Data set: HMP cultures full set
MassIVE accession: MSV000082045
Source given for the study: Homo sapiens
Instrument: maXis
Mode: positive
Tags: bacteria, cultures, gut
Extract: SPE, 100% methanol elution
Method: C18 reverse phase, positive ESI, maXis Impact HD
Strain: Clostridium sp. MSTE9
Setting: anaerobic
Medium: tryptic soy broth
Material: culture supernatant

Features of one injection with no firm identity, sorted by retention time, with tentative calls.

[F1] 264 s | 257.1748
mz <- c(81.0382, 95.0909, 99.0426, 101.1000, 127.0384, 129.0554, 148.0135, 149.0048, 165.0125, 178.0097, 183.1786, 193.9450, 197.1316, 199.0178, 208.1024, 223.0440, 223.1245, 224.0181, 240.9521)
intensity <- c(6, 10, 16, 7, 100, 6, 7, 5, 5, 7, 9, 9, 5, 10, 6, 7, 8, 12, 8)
assignment <- c(NA, NA, "C5H7O2+", NA, "C6H7O3+", "C6H9O3+", NA, NA, NA, NA, NA, NA, NA, NA, NA, NA, NA, NA, NA)
Annotation: Ion C14H25O4+, likely [M+H]+ of C14H24O4; structure open. Confidence 0.77.

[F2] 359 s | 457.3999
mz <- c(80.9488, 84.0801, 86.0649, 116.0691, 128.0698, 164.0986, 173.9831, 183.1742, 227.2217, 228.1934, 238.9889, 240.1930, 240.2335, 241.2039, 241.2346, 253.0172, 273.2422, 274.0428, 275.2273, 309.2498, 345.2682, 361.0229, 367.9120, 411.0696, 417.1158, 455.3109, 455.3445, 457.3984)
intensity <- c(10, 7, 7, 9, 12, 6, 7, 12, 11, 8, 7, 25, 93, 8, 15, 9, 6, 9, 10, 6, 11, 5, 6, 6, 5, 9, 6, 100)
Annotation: Fragments with one fitting formula: 116.0691 C5H10NO2+, 84.0801 C5H10N+.

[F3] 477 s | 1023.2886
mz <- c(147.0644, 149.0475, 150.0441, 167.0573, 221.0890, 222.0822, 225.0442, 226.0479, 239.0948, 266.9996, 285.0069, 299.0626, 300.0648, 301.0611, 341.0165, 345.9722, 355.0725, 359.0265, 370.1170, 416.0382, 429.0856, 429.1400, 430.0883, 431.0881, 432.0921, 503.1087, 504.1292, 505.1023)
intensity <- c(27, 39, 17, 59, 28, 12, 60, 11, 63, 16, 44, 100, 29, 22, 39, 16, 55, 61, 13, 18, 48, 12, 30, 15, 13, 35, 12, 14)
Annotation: Reads as siloxane background ion. A better scan would help confirm this. Confidence 0.93.

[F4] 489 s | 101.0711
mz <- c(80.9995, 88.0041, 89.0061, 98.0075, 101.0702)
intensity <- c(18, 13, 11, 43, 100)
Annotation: Ion C4H9N2O+, likely [M+H]+ of C4H8N2O; structure open.

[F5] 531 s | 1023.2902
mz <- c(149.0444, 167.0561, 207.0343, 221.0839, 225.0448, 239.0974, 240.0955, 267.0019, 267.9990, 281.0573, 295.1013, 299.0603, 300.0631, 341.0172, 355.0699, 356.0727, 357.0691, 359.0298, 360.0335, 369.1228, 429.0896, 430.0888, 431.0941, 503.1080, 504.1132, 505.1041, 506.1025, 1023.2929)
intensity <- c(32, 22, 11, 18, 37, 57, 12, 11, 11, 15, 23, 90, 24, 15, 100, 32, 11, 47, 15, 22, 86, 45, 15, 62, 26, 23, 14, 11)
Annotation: Reads as siloxane background ion. Confidence 0.95.
